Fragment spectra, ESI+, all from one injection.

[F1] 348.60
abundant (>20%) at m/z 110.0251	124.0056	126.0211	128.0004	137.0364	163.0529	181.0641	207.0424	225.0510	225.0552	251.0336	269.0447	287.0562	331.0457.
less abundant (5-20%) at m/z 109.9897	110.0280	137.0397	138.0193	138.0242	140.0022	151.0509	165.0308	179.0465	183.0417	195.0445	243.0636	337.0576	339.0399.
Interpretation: No confident match or formula. Elutes at 3.2 min.

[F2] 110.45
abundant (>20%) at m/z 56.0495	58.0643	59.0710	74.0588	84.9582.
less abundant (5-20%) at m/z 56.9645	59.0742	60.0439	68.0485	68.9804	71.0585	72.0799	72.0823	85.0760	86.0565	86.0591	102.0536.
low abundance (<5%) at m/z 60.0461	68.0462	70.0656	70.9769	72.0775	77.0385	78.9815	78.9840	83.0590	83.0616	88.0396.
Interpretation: Unassigned. Elutes at 3.2 min.

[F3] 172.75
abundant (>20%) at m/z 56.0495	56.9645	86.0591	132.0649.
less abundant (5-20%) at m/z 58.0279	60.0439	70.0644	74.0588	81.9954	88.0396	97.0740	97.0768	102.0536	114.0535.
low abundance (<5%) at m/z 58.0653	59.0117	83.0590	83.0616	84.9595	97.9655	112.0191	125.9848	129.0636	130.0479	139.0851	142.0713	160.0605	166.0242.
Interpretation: No confident match or formula. Elutes at 3.2 min.

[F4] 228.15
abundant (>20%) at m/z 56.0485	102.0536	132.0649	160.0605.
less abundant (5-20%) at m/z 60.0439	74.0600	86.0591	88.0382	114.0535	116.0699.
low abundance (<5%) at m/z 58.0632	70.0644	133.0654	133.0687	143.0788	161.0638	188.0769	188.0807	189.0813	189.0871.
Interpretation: Unassigned. Elutes at 3.2 min.

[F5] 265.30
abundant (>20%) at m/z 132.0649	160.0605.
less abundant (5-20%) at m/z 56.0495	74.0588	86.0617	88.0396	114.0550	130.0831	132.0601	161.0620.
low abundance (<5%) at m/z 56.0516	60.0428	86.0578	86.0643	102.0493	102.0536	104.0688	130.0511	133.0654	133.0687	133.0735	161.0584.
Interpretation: Small ions: 56.0495 C3H6N+. Elutes at 3.2 min.

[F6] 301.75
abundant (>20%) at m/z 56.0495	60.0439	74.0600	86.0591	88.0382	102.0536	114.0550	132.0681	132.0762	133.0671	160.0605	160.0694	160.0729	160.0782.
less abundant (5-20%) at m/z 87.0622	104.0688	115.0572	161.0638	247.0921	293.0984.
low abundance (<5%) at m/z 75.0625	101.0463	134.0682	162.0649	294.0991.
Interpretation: Small ions: 74.0600 C3H8NO+, 56.0495 C3H6N+. Elutes at 3.2 min.

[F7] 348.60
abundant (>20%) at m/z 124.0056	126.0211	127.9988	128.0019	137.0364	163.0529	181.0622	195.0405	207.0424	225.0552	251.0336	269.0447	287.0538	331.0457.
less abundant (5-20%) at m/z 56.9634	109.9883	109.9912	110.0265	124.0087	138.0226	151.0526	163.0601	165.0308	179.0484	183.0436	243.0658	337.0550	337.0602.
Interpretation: No confident match or formula. Elutes at 3.2 min.

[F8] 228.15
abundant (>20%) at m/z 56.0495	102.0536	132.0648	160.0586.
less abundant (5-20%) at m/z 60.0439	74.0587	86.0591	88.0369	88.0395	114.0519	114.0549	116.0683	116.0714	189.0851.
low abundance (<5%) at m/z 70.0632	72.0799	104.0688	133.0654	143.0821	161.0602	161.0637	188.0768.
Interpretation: Small ions: 56.0495 C3H6N+. Elutes at 3.2 min.

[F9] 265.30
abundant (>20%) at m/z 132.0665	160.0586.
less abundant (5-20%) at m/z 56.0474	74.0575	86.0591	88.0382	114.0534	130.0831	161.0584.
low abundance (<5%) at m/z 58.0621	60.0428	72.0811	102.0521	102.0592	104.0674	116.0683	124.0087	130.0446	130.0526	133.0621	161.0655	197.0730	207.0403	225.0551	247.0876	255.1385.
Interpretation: No confident match or formula. Elutes at 3.2 min.

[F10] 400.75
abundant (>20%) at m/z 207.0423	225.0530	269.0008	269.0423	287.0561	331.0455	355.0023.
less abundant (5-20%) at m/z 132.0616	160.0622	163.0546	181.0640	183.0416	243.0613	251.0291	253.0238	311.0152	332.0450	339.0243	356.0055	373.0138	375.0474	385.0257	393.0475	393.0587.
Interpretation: Small ions: 163.0546 C13H7+, 160.0622 C7H6N5+. Elutes at 3.2 min.

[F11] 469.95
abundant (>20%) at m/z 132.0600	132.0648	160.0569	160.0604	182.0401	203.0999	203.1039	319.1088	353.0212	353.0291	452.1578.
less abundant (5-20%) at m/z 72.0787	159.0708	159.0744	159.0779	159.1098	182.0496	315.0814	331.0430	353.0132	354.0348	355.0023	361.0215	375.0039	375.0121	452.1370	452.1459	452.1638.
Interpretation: Small ions: 160.0604 C6H10NO4+. Elutes at 3.2 min.

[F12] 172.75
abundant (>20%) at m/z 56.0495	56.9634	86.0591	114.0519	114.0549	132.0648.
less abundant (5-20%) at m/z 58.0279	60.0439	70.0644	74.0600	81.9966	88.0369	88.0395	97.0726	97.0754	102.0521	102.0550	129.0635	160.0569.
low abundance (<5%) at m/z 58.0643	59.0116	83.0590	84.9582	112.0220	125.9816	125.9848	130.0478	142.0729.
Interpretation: Unknown. Elutes at 3.2 min.

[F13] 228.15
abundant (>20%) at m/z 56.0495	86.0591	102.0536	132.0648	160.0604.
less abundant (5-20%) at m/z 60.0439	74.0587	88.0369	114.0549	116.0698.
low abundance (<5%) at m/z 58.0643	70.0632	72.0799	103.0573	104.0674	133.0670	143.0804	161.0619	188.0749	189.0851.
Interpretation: Small ions: 56.0495 C3H6N+. Elutes at 3.2 min.

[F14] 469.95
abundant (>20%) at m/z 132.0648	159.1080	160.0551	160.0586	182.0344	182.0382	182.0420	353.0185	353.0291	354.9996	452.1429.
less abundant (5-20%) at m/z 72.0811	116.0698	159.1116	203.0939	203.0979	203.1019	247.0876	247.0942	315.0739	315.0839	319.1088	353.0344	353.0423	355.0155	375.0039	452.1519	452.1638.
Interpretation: Small ions: 72.0811 C4H10N+. Elutes at 3.2 min.

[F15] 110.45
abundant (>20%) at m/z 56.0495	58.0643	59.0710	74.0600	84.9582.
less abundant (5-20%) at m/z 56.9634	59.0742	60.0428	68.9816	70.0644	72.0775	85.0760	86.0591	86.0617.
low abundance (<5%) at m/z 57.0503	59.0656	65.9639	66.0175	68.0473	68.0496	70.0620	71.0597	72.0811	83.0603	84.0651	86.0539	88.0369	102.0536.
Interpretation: Unassigned. Elutes at 3.2 min.

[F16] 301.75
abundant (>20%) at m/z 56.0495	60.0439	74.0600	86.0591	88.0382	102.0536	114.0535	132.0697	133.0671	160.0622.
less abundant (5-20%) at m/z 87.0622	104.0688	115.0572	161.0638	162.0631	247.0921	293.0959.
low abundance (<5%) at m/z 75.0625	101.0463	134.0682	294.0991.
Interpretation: Small ions: 74.0600 C3H8NO+, 56.0495 C3H6N+. Elutes at 3.2 min.

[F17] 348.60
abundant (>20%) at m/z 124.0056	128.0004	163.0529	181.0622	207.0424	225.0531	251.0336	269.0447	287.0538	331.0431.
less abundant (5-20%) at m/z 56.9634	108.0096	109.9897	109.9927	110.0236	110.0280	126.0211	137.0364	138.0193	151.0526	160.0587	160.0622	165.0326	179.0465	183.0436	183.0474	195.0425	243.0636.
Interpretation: Small ions: 110.0236 C5H4NO2+. Elutes at 3.2 min.

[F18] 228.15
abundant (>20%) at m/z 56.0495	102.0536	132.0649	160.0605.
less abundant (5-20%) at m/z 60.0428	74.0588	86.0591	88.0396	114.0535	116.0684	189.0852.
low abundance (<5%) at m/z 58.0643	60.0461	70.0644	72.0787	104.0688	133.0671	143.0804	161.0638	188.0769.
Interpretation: Small ions: 56.0495 C3H6N+. Elutes at 3.2 min.

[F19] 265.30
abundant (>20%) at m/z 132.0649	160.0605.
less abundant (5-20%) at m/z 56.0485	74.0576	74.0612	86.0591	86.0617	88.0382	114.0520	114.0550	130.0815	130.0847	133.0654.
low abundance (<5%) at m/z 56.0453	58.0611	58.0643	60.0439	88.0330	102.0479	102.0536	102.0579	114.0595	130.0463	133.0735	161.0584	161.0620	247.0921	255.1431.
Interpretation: No confident match or formula. Elutes at 3.2 min.

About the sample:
Species named by the depositors: Water
Study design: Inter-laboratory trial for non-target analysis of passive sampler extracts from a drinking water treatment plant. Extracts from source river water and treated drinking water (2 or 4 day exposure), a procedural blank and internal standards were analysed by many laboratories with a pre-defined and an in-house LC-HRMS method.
Material: drinking water passive sampler extract
Method: in-house method, reversed-phase LC-HRMS
Tags: Network
